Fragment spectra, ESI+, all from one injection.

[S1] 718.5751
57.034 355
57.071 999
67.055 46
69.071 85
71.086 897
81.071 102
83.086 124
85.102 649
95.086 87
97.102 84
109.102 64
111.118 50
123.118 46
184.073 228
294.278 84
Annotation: C40H81NO7P+; most likely C40H80NO7P as [M+H]+. No structure assigned. Likely class: Glycerophospholipids. Confidence 0.80. Elutes at 20.1 min.
Peak formulas, by exact mass: 184.073 = C5H15NO4P+; 123.118 = C9H15+; 111.118 = C8H15+; 109.102 = C8H13+; 97.102 = C7H13+; 95.086 = C7H11+; 85.102 = C6H13+; 83.086 = C6H11+; 81.071 = C6H9+; 71.086 = C5H11+; 69.071 = C5H9+; 67.055 = C5H7+; 57.071 = C4H9+; 57.034 = C3H5O+

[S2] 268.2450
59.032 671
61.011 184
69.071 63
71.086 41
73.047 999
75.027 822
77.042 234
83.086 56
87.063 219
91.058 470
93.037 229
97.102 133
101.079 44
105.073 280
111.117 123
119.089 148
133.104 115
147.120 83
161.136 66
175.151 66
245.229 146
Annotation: Not annotated. Elutes at 20.0 min.

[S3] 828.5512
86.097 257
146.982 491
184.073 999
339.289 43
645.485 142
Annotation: Tentative composition C46H80NNaO8P+. Likely class: Glycerophospholipids. Confidence 0.85. Elutes at 20.3 min.
Peak formulas, by exact mass: 645.485 = C34H71NaO7P+; 339.289 = C19H40NaO3+; 146.982 = C2H5NaO4P+; 86.097 = C5H12N+

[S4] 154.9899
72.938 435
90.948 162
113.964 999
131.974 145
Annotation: Likely inorganic or metal-containing ion. Confidence 0.80. Elutes at 20.2 min.

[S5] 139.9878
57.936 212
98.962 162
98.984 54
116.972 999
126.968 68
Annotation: Reads as nickel adduct ion (NiC4H6N2+). Confidence 0.60. Elutes at 20.1 min.

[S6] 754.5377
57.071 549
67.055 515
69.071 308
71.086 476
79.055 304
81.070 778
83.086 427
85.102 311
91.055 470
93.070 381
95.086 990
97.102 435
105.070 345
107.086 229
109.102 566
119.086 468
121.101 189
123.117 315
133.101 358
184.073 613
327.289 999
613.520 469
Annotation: Composition C42H77NO8P+; not identified further. Likely class: Glycerophospholipids. Confidence 1.00. Elutes at 20.0 min.
Peak formulas, by exact mass: 613.520 = C40H69O4+; 184.073 = C5H15NO4P+; 133.101 = C10H13+; 123.117 = C9H15+; 121.101 = C9H13+; 119.086 = C9H11+; 109.102 = C8H13+; 107.086 = C8H11+; 105.070 = C8H9+; 97.102 = C7H13+; 95.086 = C7H11+; 93.070 = C7H9+; 91.055 = C7H7+; 85.102 = C6H13+; 83.086 = C6H11+; 81.070 = C6H9+; 79.055 = C6H7+; 71.086 = C5H11+; 69.071 = C5H9+; 67.055 = C5H7+; 57.071 = C4H9+

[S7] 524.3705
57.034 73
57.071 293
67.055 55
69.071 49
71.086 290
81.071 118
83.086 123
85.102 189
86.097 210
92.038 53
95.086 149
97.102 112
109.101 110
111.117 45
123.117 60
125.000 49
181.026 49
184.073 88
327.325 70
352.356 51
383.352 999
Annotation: Composition C26H55NO7P+; not identified further. Likely class: Glycerophospholipids. Confidence 1.00. Elutes at 20.1 min.
Peak formulas, by exact mass: 184.073 = C5H15NO4P+; 181.026 = C5H10O5P+; 125.000 = C2H6O4P+; 123.117 = C9H15+; 111.117 = C8H15+; 109.101 = C8H13+; 97.102 = C7H13+; 95.086 = C7H11+; 86.097 = C5H12N+; 85.102 = C6H13+; 83.086 = C6H11+; 81.071 = C6H9+; 71.086 = C5H11+; 69.071 = C5H9+; 67.055 = C5H7+; 57.071 = C4H9+; 57.034 = C3H5O+

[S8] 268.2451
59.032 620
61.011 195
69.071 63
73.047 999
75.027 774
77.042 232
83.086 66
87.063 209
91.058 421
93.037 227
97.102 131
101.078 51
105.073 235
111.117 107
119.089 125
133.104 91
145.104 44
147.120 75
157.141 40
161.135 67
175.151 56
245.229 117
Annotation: No annotation. Elutes at 20.2 min.

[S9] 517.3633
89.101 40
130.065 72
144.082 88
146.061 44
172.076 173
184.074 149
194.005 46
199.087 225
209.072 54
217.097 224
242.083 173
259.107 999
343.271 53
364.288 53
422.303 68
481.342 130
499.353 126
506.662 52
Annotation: Tentative composition C30H49N2O5+. Elutes at 20.1 min.

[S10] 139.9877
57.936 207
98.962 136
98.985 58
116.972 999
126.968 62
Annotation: Likely inorganic or metal-containing ion. Confidence 0.80. Elutes at 20.3 min.

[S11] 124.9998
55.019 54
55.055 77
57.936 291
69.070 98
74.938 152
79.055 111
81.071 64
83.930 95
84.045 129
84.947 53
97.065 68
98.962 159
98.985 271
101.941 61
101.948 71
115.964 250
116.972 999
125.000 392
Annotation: Composition C2H6O4P+; not identified further. May be an in-source fragment. Some main peaks are unassigned, so the spectrum may be mixed. Elutes at 20.0 min.

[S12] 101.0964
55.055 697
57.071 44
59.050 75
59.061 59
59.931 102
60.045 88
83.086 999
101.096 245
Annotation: C6H13O+; most likely C6H12O as [M+H]+. No structure assigned. Confidence 0.89. Elutes at 20.2 min.
Peak formulas, by exact mass: 101.096 = precursor; 83.086 = C6H11+; 59.050 = C3H7O+; 57.071 = C4H9+; 55.055 = C4H7+
Candidates for C6H12O [M+H]+, with the chance of each: Ethyl isopropyl ketone, CCC(=O)C(C)C, p=0.12; Methyl isobutyl ketone, CC(=O)CC(C)C, p=0.03; other, p=0.85

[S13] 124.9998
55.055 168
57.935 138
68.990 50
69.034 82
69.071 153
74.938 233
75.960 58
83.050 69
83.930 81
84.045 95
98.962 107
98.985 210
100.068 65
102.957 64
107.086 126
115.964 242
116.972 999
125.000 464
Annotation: Likely inorganic or metal-containing ion. This scan alone may not settle the call. Confidence 0.78. Elutes at 20.2 min.

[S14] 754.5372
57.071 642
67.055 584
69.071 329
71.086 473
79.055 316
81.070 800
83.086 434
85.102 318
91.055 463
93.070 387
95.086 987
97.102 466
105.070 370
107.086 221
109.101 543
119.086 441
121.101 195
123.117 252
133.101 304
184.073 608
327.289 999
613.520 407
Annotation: Composition C42H77NO8P+; not identified further. Likely class: Glycerophospholipids. Confidence 0.98. Elutes at 20.2 min.
Peak formulas, by exact mass: 613.520 = C40H69O4+; 184.073 = C5H15NO4P+; 133.101 = C10H13+; 123.117 = C9H15+; 121.101 = C9H13+; 119.086 = C9H11+; 109.101 = C8H13+; 107.086 = C8H11+; 105.070 = C8H9+; 97.102 = C7H13+; 95.086 = C7H11+; 93.070 = C7H9+; 91.055 = C7H7+; 85.102 = C6H13+; 83.086 = C6H11+; 81.070 = C6H9+; 79.055 = C6H7+; 71.086 = C5H11+; 69.071 = C5H9+; 67.055 = C5H7+; 57.071 = C4H9+

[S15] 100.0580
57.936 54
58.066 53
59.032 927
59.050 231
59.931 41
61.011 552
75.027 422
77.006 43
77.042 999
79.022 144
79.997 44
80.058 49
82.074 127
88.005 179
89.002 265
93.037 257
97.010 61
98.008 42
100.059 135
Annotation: Unassigned. Elutes at 20.3 min.

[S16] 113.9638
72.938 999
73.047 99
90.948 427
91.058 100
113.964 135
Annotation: Reads as iron adduct ion (FeC2H4NO+). Confidence 0.97. Elutes at 20.1 min.

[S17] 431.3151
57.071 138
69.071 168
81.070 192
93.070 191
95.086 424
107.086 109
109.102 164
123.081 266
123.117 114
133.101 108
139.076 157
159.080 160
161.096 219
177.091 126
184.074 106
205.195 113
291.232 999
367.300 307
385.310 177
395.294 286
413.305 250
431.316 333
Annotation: Composition C27H43O4+; not identified further. Confidence 0.99. Elutes at 20.0 min.
Peak formulas, by exact mass: 431.316 = precursor; 367.300 = C26H39O+; 205.195 = C15H25+; 184.074 = C9H12O4+•; 177.091 = C11H13O2+; 161.096 = C11H13O+; 159.080 = C11H11O+; 139.076 = C8H11O2+; 133.101 = C10H13+; 123.117 = C9H15+; 123.081 = C8H11O+; 109.102 = C8H13+; 107.086 = C8H11+; 95.086 = C7H11+; 93.070 = C7H9+; 81.070 = C6H9+; 69.071 = C5H9+; 57.071 = C4H9+
Candidates for C27H42O4 [M+H]+, with the chance of each: CC(C)CCCC(C)C1CCC(C2=CC3OC34CC(O)CCC4(C)C2=O)C1(C)CC=O, p=0.06; CC(C)CCCC(C)C1CCC2C3CCC45OOC(O4)C(=O)C=CC5(C)C3CCC12C, p=0.05; CC(C)CCCC(C)C1CCC2C3C4OCC5(CCC(=O)CC5(O)C4=O)C3CCC12C, p=0.05; CC(C)CCCC(C)C1CCC23OC24C=CC25CC(O)CCC2(C)C4(CCC13C)OO5, p=0.03; other, p=0.81

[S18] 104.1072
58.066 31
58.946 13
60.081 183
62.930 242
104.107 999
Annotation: Composition C5H14NO+; not identified further. Elutes at 20.2 min.

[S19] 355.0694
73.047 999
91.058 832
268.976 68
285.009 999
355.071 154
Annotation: Likely siloxane background ion. Confidence 0.95. Elutes at 20.1 min.

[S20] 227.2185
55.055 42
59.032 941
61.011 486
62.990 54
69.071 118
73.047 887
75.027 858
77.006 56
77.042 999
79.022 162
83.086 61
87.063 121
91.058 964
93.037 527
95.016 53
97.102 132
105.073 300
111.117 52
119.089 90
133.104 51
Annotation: Unknown. Elutes at 20.2 min.

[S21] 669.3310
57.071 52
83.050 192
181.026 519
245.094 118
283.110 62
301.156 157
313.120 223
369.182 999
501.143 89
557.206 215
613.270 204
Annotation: Tentative composition C34H55O9P2+. Elutes at 20.2 min.

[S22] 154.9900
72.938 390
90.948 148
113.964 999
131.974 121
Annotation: Likely inorganic or metal-containing ion. Confidence 0.80. Elutes at 20.0 min.

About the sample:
Sample origin: Caenorhabditis elegans
Mass spectrometer: Q Exactive HF
Sample: genotype: wild type (N2); material: worm body (endo-metabolome); method: MS2 acquisition: top5
Project: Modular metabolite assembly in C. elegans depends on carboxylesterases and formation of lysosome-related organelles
